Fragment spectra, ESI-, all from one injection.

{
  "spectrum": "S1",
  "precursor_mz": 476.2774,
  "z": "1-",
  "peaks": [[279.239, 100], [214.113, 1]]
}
Ion formula C23H43NO7P-; adduct and structure open. A better scan would help confirm this. Elutes at 4715 s. Collision energy 35.

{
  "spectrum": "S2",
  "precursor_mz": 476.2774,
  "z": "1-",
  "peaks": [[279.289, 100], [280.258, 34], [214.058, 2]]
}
Ion formula C23H43NO7P-; adduct and structure open. A better scan would help confirm this. Elutes at 4715 s. Collision energy 35.

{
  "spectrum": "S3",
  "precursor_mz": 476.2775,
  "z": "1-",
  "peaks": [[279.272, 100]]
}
Ion formula C23H43NO7P-; adduct and structure open. A better scan would help confirm this. Elutes at 4711 s. Collision energy 35.

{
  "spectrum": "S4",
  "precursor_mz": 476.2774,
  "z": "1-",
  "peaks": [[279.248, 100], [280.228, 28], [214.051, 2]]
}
Ion formula C23H43NO7P-; adduct and structure open. A better scan would help confirm this. Elutes at 4713 s. Collision energy 35.

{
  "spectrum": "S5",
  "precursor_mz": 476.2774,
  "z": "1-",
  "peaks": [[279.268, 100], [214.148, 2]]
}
C23H43NO7P-; most likely C23H44NO7P as [M-H]-. No structure assigned. Likely class: Glycerophospholipids. A better scan would help confirm this. Elutes at 4713 s. Collision energy 35.
Assigned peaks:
279.268: C19H35O-

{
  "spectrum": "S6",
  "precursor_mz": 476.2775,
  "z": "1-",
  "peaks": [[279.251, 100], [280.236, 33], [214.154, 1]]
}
Ion formula C23H43NO7P-; adduct and structure open. A better scan would help confirm this. Elutes at 4711 s. Collision energy 35.

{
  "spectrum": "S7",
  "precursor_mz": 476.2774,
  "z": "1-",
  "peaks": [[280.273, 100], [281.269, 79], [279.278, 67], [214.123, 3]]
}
Ion formula C23H43NO7P-; adduct and structure open. A better scan would help confirm this. Elutes at 4714 s. Collision energy 35.

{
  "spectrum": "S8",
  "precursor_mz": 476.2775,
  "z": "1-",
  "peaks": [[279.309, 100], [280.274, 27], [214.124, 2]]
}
Ion formula C23H43NO7P-; adduct and structure open. A better scan would help confirm this. Much of the strong signal is not assigned to this ion. Elutes at 4709 s. Collision energy 35.

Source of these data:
Listed for the study as a whole: Petroselinum crispum, blank sample
Mass spectrometer: LTQ-FT (Thermo Fisher Scientific)
Sample: tissue: root; cultivar: Paramount; treatment: cultivation shelf grown; organism: Petroselinum crispum
Data set: LC-MS analysis of parsley
Repository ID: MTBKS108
